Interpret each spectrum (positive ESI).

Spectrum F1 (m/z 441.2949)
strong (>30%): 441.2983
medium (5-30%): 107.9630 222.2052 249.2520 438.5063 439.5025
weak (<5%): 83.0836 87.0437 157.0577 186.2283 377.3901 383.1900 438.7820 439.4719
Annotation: Best ion formula, uncertain: C26H42NaO4+. A better scan would help confirm this. It comes off at 8.7 min.

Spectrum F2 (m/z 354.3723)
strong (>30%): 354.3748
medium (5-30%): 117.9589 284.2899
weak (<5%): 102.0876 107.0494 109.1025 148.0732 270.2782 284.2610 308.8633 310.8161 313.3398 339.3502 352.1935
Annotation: Best ion formula, uncertain: C23H48NO+. A better scan would help confirm this. It comes off at 8.7 min.

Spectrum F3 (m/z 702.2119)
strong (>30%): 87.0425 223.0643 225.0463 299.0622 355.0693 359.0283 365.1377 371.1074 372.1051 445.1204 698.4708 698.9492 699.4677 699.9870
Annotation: Likely siloxane background ion. A better scan would help confirm this. It comes off at 8.6 min.

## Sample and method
Mass spectrometer: maXis
Run type: pooled QC
Dataset: Danone fermentation study
